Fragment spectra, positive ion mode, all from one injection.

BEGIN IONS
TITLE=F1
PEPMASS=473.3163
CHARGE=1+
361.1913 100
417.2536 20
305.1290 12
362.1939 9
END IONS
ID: Ion formula probably C29H46O3P+. Class: Benzene and substituted derivatives. (p = 0.72). Eluted at 11.2 min.
Chance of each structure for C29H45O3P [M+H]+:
  CC(C)(C)c1ccc(OP(C)(=O)Oc2ccc(C(C)(C)C)cc2C(C)(C)C)c(C(C)(C)C)c1: 0.30
  bis(2,4-ditert-butylphenyl) methyl phosphite, COP(Oc1ccc(C(C)(C)C)cc1C(C)(C)C)Oc1ccc(C(C)(C)C)cc1C(C)(C)C: 0.11
  Cc1cc(C(C)(C)C)c(OP(O)Oc2ccc(C(C)(C)C)cc2C(C)(C)C)c(C(C)(C)C)c1: 0.04
  Cc1cc(C(C)(C)C)cc(C(C)(C)C)c1OP(O)Oc1ccc(C(C)(C)C)cc1C(C)(C)C: 0.03
  other: 0.52
Annotated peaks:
  417.2536 = C25H38O3P+ loss of C4H8
  361.1913 = C21H30O3P+ loss of C8H16
  305.1290 = C17H22O3P+ loss of C12H24

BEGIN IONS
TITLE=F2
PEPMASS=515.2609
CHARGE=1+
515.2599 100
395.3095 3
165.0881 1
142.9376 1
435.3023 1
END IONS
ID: Ion formula probably C27H40NaO8+. Another ion of the same compound would help confirm this. Eluted at 11.6 min.

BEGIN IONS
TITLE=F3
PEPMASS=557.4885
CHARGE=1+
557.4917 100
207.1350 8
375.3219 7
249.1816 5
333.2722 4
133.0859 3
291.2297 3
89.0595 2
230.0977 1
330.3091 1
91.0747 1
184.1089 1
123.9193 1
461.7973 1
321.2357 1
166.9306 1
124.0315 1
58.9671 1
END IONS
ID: Low-mass fragments fit 133.0859 C6H13O3+, 91.0747 C4H11O2+, 89.0595 C4H9O2+. Commonly read as 133.0859 (polyethylene glycol unit), 89.0595 (polyethylene glycol unit), though other structures fit. Eluted at 11.8 min.

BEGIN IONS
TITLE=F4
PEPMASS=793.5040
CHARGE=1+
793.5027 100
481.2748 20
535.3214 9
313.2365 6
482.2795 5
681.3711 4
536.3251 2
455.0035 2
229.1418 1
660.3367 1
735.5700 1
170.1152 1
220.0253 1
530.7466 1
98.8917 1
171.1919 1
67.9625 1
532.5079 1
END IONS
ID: Ion formula probably C42H74NaO12+. (p = 0.58). Eluted at 11.4 min.
Chance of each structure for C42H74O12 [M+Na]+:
  CCCCC(CC)COC(=O)CCCCC(=O)OCC(C)COC(=O)CCCCC(=O)OCC(C)COC(=O)CCCCC(=O)OCC(CC)CCCC (in silico): 0.11
  other: 0.89
Annotated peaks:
  793.5027 = precursor
  535.3214 = C28H48NaO8+
  481.2748 = C24H42NaO8+
  313.2365 = C18H33O4+
  229.1418 = C12H21O4+

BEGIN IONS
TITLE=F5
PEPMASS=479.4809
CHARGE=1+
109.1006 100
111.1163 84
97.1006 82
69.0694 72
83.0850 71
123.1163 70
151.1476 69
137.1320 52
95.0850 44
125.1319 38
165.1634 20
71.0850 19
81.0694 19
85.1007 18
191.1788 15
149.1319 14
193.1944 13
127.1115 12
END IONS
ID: Ion formula probably C32H63O2+. (p = 0.78). Eluted at 12.7 min.
Annotated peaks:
  193.1944 = C14H25+
  191.1788 = C14H23+
  165.1634 = C12H21+
  151.1476 = C11H19+
  149.1319 = C11H17+
  137.1320 = C10H17+
  127.1115 = C8H15O+
  125.1319 = C9H17+
  123.1163 = C9H15+
  111.1163 = C8H15+
  109.1006 = C8H13+
  97.1006 = C7H13+
  95.0850 = C7H11+
  85.1007 = C6H13+
  83.0850 = C6H11+
  81.0694 = C6H9+
  71.0850 = C5H11+
  69.0694 = C5H9+

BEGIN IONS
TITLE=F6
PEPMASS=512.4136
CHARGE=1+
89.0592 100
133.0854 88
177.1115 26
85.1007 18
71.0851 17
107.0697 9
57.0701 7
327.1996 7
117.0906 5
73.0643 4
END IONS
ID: Tentatively Dodecylheptaglycol, CCCCCCCCCCCCOCCOCCOCCOCCOCCOCCOCCO or a related isomer (C26H54O8, [M+NH4]+). Class: Organooxygen compounds. (p = 0.69). Eluted at 10.9 min.
Chance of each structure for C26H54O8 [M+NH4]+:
  Dodecylheptaglycol, CCCCCCCCCCCCOCCOCCOCCOCCOCCOCCOCCO: 0.69
  other: 0.31
Annotated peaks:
  327.1996 = C14H31O8+ loss of C12H27N
  177.1115 = C8H17O4+
  133.0854 = C6H13O3+
  117.0906 = C6H13O2+
  107.0697 = C4H11O3+
  89.0592 = C4H9O2+
  85.1007 = C6H13+
  73.0643 = C4H9O+
  71.0851 = C5H11+
  57.0701 = C4H9+

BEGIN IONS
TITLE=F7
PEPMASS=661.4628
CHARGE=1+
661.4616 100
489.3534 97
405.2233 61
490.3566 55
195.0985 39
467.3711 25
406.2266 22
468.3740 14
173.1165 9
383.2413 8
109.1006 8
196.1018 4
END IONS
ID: Ion formula probably C37H66NaO8+. Eluted at 11.7 min.
Annotated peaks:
  661.4616 = precursor
  489.3534 = C28H50NaO5+ loss of C9H16O3
  467.3711 = C28H51O5+ loss of C9H15NaO3
  405.2233 = C21H34NaO6+
  383.2413 = C21H35O6+
  195.0985 = C9H16NaO3+
  173.1165 = C9H17O3+
  109.1006 = C8H13+

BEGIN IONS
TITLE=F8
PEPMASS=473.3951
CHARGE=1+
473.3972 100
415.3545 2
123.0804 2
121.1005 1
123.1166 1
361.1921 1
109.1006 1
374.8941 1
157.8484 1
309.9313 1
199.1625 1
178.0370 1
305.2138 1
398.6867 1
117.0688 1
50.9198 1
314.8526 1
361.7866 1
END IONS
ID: Ion formula probably C29H54NaO3+. Another ion of the same compound would help confirm this. Eluted at 11.5 min.

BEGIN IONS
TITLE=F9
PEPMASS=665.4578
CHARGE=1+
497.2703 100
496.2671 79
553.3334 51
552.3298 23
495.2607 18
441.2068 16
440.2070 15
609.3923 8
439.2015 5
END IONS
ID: Ion formula probably C42H64O4P+. What was isolated is the M+2 isotope of that ion. Eluted at 11.0 min.

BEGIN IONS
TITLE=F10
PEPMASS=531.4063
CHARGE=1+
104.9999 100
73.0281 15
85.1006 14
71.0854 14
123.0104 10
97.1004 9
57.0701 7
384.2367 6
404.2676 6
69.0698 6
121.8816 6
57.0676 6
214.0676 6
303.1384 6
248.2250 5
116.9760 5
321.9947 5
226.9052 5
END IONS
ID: Ion C30H59O5S+, likely [M+H]+ of C30H58O5S; structure open. Class: Carboxylic acids and derivatives. (p = 0.77). Eluted at 12.3 min.
Chance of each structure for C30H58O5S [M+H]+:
  Didodecyl 3,3'-sulphinylbispropionate, CCCCCCCCCCCCOC(=O)CC[S+]([O-])CCC(=O)OCCCCCCCCCCCC: 0.30
  CCCCCCCCCCCCOC(=O)CCSCC(O)C(=O)OCCCCCCCCCCCC: 0.04
  other: 0.66
Annotated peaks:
  123.0104 = C3H7O3S+
  104.9999 = C3H5O2S+
  97.1004 = C7H13+
  85.1006 = C6H13+
  73.0281 = C3H5O2+
  71.0854 = C5H11+
  69.0698 = C5H9+
  57.0701 = C4H9+

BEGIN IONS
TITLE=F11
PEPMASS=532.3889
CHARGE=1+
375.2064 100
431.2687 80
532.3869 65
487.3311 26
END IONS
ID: Neutral losses: C2H7N to 487.3311. Ranked ion formulas (unconfirmed): C32H55NO3P+ (score 0.21, explains 64%). Eluted at 11.4 min.

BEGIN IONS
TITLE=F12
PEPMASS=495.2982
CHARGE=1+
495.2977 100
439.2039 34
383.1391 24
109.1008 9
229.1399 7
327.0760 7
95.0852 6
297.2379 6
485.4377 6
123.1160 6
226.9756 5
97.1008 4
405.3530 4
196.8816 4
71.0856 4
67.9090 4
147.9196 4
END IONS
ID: Ion formula probably C29H45NaO3P+. Another ion of the same compound would help confirm this. Eluted at 11.3 min.

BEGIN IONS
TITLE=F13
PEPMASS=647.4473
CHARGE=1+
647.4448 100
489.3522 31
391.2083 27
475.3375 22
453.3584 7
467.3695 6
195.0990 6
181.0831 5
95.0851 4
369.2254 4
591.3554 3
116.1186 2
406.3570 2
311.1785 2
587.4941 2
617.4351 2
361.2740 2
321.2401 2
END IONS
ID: Ion formula probably C36H64NaO8+. Eluted at 11.6 min.
Annotated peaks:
  647.4448 = precursor
  617.4351 = C35H62NaO7+ loss of CH2O
  489.3522 = C28H50NaO5+ loss of C8H14O3
  475.3375 = C27H48NaO5+ loss of C9H16O3
  391.2083 = C20H32NaO6+
  369.2254 = C20H33O6+
  321.2401 = C20H33O3+
  311.1785 = C24H23+
  195.0990 = C9H16NaO3+
  181.0831 = C8H14NaO3+
  95.0851 = C7H11+

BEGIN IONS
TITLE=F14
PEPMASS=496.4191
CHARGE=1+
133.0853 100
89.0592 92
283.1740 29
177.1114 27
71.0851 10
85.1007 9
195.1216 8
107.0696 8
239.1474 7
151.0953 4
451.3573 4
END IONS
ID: Ion C26H58NO7+, likely [M+NH4]+ of C26H54O7; structure open. (p = 0.89). Eluted at 10.9 min.
Chance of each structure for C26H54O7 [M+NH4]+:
  3,6,9,12,15,18-Hexaoxadotriacontan-1-ol, CCCCCCCCCCCCCCOCCOCCOCCOCCOCCOCCO: 0.30
  CCCCCCCCCCCCC(C)OCCOCCOCCOCCOCCOCCO (in silico): 0.07
  other: 0.63
Annotated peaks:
  283.1740 = C12H27O7+
  239.1474 = C10H23O6+
  195.1216 = C8H19O5+
  151.0953 = C6H15O4+
  107.0696 = C4H11O3+
  85.1007 = C6H13+
  71.0851 = C5H11+

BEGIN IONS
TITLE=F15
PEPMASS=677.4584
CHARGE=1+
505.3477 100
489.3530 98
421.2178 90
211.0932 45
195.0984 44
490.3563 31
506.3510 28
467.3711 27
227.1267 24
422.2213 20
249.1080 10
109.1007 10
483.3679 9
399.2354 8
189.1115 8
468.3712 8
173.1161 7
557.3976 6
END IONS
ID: Ion formula probably C37H66NaO9+. Eluted at 11.3 min.
Annotated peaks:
  505.3477 = C28H50NaO6+ loss of C9H16O3
  489.3530 = C28H50NaO5+ loss of C9H16O4
  467.3711 = C28H51O5+
  421.2178 = C21H34NaO7+
  399.2354 = C21H35O7+
  249.1080 = C12H18NaO4+
  227.1267 = C12H19O4+
  211.0932 = C9H16NaO4+
  195.0984 = C9H16NaO3+
  189.1115 = C9H17O4+
  173.1161 = C9H17O3+
  109.1007 = C8H13+

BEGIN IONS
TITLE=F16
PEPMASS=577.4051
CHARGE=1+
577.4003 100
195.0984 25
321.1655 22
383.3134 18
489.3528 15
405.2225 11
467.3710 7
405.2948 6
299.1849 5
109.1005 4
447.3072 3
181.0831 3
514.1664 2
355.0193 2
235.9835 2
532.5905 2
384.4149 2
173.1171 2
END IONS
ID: Low-mass fragments fit 173.1171 C9H17O3+, 109.1005 C8H13+. Ranked ion formulas (unconfirmed): C32H58NaO7+ (score 0.24, explains 78%). Eluted at 11.8 min.

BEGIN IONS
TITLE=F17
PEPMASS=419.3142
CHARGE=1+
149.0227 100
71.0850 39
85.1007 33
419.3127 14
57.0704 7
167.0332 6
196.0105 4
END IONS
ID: Ranked ion formulas (unconfirmed): C26H43O4+ (score 0.64, explains 46%). If right, neutral C26H42O4, [M+H]+. If C26H43O4+: peaks explained: 167.0332 C8H7O4+, 149.0227 C8H5O3+, 85.1007 C6H13+, 71.0850 C5H11+, 57.0704 C4H9+. Eluted at 11.5 min.

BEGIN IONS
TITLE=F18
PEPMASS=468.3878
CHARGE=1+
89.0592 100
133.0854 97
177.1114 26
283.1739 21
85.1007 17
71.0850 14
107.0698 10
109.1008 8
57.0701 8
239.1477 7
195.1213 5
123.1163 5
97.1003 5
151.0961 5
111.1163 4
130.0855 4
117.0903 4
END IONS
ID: Ion C24H54NO7+, likely [M+NH4]+ of C24H50O7; structure open. Class: Organooxygen compounds. (p = 0.81). Eluted at 10.9 min.
Chance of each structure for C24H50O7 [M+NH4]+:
  Hexaethylene glycol monododecyl ether, CCCCCCCCCCCCOCCOCCOCCOCCOCCOCCO: 0.38
  CCCCCCCCCCC(C)OCCOCCOCCOCCOCCOCCO (in silico): 0.05
  other: 0.57
Annotated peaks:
  283.1739 = C12H27O7+ loss of C12H27N
  239.1477 = C10H23O6+
  195.1213 = C8H19O5+
  151.0961 = C6H15O4+
  123.1163 = C9H15+
  117.0903 = C6H13O2+
  111.1163 = C8H15+
  109.1008 = C8H13+
  107.0698 = C4H11O3+
  97.1003 = C7H13+
  85.1007 = C6H13+
  71.0850 = C5H11+
  57.0701 = C4H9+

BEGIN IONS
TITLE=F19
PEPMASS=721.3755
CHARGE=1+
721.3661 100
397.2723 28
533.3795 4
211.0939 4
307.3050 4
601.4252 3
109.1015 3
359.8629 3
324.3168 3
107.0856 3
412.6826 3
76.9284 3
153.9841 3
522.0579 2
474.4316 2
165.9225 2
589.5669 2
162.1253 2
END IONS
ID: Neutral losses: C12H20O10 to 397.2723. Low-mass fragments fit 107.0856 C8H11+. Eluted at 11.4 min.

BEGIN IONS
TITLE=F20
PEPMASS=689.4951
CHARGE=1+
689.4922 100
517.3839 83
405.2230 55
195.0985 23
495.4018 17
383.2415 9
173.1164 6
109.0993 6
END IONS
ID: Ion formula probably C39H70NaO8+. Eluted at 12.2 min.
Annotated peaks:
  689.4922 = precursor
  517.3839 = C30H54NaO5+ loss of C9H16O3
  405.2230 = C21H34NaO6+
  383.2415 = C21H35O6+
  195.0985 = C9H16NaO3+
  173.1164 = C9H17O3+

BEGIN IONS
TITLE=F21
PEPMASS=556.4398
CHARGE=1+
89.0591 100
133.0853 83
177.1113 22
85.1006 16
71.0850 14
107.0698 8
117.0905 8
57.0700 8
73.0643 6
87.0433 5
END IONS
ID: Tentatively Octaethylene glycol monododecyl ether, CCCCCCCCCCCCOCCOCCOCCOCCOCCOCCOCCOCCO or a related isomer (C28H58O9, [M+NH4]+). Class: Organooxygen compounds. (p = 0.57). Eluted at 11.0 min.
Chance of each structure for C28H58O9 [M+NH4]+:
  Octaethylene glycol monododecyl ether, CCCCCCCCCCCCOCCOCCOCCOCCOCCOCCOCCOCCO: 0.57
  other: 0.43
Annotated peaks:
  177.1113 = C8H17O4+
  133.0853 = C6H13O3+
  117.0905 = C6H13O2+
  107.0698 = C4H11O3+
  89.0591 = C4H9O2+
  87.0433 = C4H7O2+
  85.1006 = C6H13+
  73.0643 = C4H9O+
  71.0850 = C5H11+
  57.0700 = C4H9+

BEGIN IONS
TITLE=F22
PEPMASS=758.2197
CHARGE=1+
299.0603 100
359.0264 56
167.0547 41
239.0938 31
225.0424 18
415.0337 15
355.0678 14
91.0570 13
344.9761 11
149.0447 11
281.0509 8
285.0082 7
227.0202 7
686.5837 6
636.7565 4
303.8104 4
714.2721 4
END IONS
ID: Reads as siloxane background ion. (p = 0.95). Eluted at 11.8 min.

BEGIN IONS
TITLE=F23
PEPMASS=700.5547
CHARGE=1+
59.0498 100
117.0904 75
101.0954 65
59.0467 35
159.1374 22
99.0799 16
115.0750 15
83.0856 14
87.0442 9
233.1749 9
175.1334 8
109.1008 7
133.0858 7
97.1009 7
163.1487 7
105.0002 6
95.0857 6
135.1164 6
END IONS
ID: Ion C36H78NO11+, likely [M+NH4]+ of C36H74O11; structure open. Class: Organooxygen compounds. (p = 0.82). Eluted at 11.0 min.
Annotated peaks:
  159.1374 = C9H19O2+
  135.1164 = C10H15+
  133.0858 = C6H13O3+
  117.0904 = C6H13O2+
  115.0750 = C6H11O2+
  109.1008 = C8H13+
  101.0954 = C6H13O+
  99.0799 = C6H11O+
  97.1009 = C7H13+
  95.0857 = C7H11+
  87.0442 = C4H7O2+
  83.0856 = C6H11+
  59.0498 = C3H7O+

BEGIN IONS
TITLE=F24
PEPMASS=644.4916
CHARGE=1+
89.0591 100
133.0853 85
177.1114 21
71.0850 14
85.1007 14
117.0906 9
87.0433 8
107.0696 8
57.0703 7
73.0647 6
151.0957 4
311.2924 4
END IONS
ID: Tentatively CCCCCCCCCCCCOCCOCCOCCOCCOCCOCCOCCOCCOCCOCCO or a related isomer (C32H66O11, [M+NH4]+). Class: Organooxygen compounds. (p = 0.52). Eluted at 11.0 min.
Chance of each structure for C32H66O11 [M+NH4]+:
  CCCCCCCCCCCCOCCOCCOCCOCCOCCOCCOCCOCCOCCOCCO: 0.52
  other: 0.48
Annotated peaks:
  311.2924 = C20H39O2+
  177.1114 = C8H17O4+
  151.0957 = C6H15O4+
  133.0853 = C6H13O3+
  117.0906 = C6H13O2+
  107.0696 = C4H11O3+
  89.0591 = C4H9O2+
  87.0433 = C4H7O2+
  85.1007 = C6H13+
  73.0647 = C4H9O+
  71.0850 = C5H11+
  57.0703 = C4H9+

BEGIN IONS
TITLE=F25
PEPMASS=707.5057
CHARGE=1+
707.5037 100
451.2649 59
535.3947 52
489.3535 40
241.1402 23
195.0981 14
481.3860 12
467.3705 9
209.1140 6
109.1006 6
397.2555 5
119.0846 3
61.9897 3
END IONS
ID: Ion C39H72NaO9+, likely [M+Na]+ of C39H72O9; structure open. Class: Glycerolipids. (p = 0.82). Eluted at 12.3 min.
Annotated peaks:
  707.5037 = precursor
  535.3947 = C30H56NaO6+ loss of C9H16O3
  489.3535 = C28H50NaO5+
  467.3705 = C28H51O5+
  451.2649 = C23H40NaO7+
  241.1402 = C11H22NaO4+
  209.1140 = C10H18NaO3+
  195.0981 = C9H16NaO3+
  119.0846 = C9H11+
  109.1006 = C8H13+

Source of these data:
Source given for the study: environmental samples
Acquired on: LTQ Orbitrap Elite
Material: sea spray aerosol on filter
Title: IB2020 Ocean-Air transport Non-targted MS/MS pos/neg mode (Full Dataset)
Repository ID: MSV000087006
